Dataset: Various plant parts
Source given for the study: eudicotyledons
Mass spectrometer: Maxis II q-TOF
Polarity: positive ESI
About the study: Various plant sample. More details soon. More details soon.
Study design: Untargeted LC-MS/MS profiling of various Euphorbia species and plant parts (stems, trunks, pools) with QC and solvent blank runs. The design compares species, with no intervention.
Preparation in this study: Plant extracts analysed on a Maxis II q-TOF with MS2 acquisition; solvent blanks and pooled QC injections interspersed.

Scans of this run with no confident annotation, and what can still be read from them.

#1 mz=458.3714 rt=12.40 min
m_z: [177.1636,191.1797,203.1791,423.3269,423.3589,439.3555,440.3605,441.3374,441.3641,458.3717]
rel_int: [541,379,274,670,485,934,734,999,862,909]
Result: Tentative composition C30H49O3+. The selected precursor is its M+1 isotope peak.

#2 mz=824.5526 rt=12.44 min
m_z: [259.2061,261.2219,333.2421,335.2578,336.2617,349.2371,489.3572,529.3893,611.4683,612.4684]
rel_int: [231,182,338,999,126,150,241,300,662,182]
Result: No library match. Formula: undetermined.

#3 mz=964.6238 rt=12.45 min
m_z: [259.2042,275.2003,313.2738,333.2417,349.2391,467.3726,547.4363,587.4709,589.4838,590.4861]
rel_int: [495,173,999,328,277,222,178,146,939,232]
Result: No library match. Formula: undetermined.

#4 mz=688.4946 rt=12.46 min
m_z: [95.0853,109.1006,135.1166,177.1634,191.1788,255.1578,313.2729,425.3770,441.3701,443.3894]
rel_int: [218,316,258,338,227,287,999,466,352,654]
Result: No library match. Candidate ion formulas, none certain: C35H72NNaO8P+, score 0.17. By mass alone: 109.1006 C8H13+, 95.0853 C7H11+.

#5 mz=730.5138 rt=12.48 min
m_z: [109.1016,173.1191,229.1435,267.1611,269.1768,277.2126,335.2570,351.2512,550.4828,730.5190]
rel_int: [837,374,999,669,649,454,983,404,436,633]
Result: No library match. Formula: undetermined. By mass alone: 109.1016 C8H13+.

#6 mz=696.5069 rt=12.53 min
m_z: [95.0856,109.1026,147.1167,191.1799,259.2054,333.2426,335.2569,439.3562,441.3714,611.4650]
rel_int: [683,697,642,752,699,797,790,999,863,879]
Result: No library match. Formula: undetermined. By mass alone: 147.1167 C11H15+, 95.0856 C7H11+.

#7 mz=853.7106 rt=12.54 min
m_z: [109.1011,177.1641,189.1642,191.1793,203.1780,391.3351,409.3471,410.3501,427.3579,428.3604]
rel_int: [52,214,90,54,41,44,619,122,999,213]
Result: Tentative composition C58H93O4+.
Peak assignments: 109.1011 C8H13+; 177.1641 C13H21+; 391.3351 C29H43+; 409.3471 C29H45O+; 427.3579 C29H47O2+

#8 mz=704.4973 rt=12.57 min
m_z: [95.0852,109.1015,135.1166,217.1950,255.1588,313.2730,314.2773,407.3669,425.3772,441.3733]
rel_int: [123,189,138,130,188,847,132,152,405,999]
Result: C37H70NO11+; most likely C37H66O11 as [M+NH4]+. No structure assigned.

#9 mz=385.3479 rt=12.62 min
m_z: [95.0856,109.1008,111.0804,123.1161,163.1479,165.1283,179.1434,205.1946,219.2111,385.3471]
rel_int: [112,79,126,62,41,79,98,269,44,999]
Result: C27H45O+; most likely C27H44O as [M+H]+. No structure assigned.
Peak assignments: 95.0856 C7H11+; 109.1008 C8H13+; 111.0804 C7H11O+; 165.1283 C11H17O+; 179.1434 C12H19O+; 205.1946 C15H25+ (C12H20O lost); 219.2111 C16H27+ (C11H18O lost); 385.3471 precursor

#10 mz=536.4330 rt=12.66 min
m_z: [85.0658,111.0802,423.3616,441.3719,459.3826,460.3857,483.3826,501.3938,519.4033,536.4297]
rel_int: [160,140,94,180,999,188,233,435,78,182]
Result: Tentative composition C32H58NO5+.
Peak assignments: 85.0658 C5H9O+; 111.0802 C7H11O+; 423.3616 C30H47O+ (C2H11NO4 lost); 441.3719 C30H49O2+ (C2H9NO3 lost); 459.3826 C30H51O3+ (C2H7NO2 lost); 483.3826 C32H51O3+ (2 H2O + NH3 lost); 501.3938 C32H53O4+ (H2O + NH3 lost); 519.4033 C32H55O5+ (NH3 lost); 536.4297 precursor

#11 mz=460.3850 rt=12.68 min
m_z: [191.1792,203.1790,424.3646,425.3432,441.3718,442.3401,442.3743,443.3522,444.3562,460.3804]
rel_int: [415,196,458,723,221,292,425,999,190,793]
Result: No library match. Formula: undetermined. Mass differences fit H2O to 442.3743.

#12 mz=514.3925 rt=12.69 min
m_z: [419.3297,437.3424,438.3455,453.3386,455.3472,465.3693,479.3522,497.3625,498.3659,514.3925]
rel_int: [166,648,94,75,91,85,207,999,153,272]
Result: Tentative composition C32H52NO4+.
Peak assignments: 419.3297 C30H43O+ (C2H9NO3 lost); 437.3424 C30H45O2+ (C2H7NO2 lost); 453.3386 C30H45O3+ (C2H7NO lost); 479.3522 C32H47O3+ (H2O + NH3 lost); 497.3625 C32H49O4+ (NH3 lost); 514.3925 precursor

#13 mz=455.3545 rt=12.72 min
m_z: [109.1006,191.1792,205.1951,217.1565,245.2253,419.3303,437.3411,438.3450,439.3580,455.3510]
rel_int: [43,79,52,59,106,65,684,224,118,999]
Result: C30H47O3+; most likely C30H46O3 as [M+H]+. No structure assigned.
Peak assignments: 109.1006 C8H13+; 205.1951 C15H25+; 245.2253 C18H29+; 419.3303 C30H43O+ (2 H2O lost); 437.3411 C30H45O2+ (H2O lost); 455.3510 precursor

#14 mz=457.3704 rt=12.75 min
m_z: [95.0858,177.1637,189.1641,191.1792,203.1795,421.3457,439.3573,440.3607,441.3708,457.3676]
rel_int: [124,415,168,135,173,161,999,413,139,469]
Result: Ion formula C30H49O3+; adduct and structure open. A better scan would help confirm this.
Peak assignments: 95.0858 C7H11+; 177.1637 C13H21+; 421.3457 C30H45O+ (2 H2O lost); 439.3573 C30H47O2+ (H2O lost); 457.3676 precursor

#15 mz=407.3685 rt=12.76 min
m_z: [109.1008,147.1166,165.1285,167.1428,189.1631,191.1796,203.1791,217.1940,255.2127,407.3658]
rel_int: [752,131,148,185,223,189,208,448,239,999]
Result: C30H47+; most likely C30H50O2 as [M+H-2H2O]+. No structure assigned. A better scan would help confirm this.
Peak assignments: 109.1008 C8H13+; 147.1166 C11H15+; 217.1940 C16H25+ (C14H22 lost); 407.3658 precursor

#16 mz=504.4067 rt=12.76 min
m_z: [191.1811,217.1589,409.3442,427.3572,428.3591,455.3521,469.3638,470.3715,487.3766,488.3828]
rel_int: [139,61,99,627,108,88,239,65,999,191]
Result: Ion formula C31H54NO4+; adduct and structure open. A better scan would help confirm this.
Peak assignments: 217.1589 C15H21O+; 409.3442 C29H45O+ (C2H9NO3 lost); 427.3572 C29H47O2+ (C2H7NO2 lost); 455.3521 C30H47O3+ (CH7NO lost); 487.3766 C31H51O4+ (NH3 lost)

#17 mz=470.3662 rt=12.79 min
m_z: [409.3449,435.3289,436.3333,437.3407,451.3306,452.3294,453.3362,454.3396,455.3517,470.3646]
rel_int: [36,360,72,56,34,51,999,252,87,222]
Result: Tentative composition C30H48NO3+. This ion alone may not settle the call.
Peak assignments: 453.3362 C30H45O3+ (NH3 lost); 470.3646 precursor

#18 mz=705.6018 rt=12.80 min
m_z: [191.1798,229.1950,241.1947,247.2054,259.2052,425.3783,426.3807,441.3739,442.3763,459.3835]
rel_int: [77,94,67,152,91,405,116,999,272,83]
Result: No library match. Formula: undetermined.

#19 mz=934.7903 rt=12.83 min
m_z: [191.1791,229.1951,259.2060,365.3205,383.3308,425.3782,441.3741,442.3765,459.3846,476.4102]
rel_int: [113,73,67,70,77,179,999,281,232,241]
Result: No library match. Formula: undetermined.

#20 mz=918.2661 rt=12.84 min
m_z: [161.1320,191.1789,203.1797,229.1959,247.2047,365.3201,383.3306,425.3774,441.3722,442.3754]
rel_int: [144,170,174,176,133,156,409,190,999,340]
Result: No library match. Formula: undetermined.

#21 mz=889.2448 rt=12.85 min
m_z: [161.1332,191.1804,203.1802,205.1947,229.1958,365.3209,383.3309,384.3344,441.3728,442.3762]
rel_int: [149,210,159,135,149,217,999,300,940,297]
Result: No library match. Formula: undetermined.

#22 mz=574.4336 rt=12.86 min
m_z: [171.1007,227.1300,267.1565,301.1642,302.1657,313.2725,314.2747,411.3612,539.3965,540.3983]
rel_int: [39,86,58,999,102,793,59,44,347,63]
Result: Tentative composition C31H60NO8+.
Peak assignments: 301.1642 C15H25O6+; 313.2725 C19H37O3+; 411.3612 C29H47O+ (C2H13NO7 lost); 539.3965 C31H55O7+ (H2O + NH3 lost)

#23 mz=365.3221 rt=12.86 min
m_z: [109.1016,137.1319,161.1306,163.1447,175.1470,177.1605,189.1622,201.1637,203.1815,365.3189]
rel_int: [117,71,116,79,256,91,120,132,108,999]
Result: Ion formula C27H41+; adduct and structure open. This ion alone may not settle the call.

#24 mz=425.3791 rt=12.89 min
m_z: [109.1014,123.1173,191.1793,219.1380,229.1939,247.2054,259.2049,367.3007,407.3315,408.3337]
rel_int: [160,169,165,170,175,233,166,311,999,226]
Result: Ion formula C30H49O+; adduct and structure open. Class: Prenol lipids.
Peak assignments: 109.1014 C8H13+; 229.1939 C17H25+ (C13H24O lost); 247.2054 C17H27O+ (C13H22 lost); 259.2049 C18H27O+ (C12H22 lost); 367.3007 C26H39O+ (C4H10 lost)

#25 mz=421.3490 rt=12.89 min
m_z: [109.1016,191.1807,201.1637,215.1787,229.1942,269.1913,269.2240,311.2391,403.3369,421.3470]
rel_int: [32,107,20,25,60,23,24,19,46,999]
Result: Tentative composition C30H45O+.
Peak assignments: 109.1016 C8H13+; 201.1637 C15H21+; 215.1787 C16H23+; 229.1942 C17H25+ (C13H20O lost); 269.1913 C19H25O+ (C11H20 lost); 403.3369 C30H43+ (H2O lost); 421.3470 precursor

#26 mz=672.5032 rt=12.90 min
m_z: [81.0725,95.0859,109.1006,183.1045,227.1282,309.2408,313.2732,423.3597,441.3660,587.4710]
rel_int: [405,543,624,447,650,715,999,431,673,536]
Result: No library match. Formula: undetermined. By mass alone: 109.1006 C8H13+, 95.0859 C7H11+.

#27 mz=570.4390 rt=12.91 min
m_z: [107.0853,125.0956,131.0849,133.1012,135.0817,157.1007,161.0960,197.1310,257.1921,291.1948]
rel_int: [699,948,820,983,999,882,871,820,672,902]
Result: C32H60NO7+; most likely C32H56O7 as [M+NH4]+. No structure assigned. A better scan would help confirm this.
Peak assignments: 107.0853 C8H11+; 125.0956 C8H13O+; 131.0849 C10H11+; 157.1007 C12H13+; 161.0960 C11H13O+; 291.1948 C18H27O3+

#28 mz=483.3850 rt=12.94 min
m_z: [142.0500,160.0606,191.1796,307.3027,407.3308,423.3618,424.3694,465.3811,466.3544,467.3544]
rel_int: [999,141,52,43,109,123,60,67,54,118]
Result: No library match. Formula: undetermined. Mass differences fit C2H4O2 to 423.3618. By mass alone: 142.0500 C6H8NO3+.

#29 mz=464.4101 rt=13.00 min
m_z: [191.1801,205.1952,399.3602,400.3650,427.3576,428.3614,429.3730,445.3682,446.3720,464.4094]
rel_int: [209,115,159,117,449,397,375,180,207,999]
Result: Tentative composition C29H54NO3+. This ion alone may not settle the call.

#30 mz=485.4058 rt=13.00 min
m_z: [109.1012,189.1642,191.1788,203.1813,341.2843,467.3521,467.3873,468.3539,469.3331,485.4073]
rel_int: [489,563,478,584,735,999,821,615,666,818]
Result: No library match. Formula: undetermined. By mass alone: 109.1012 C8H13+.
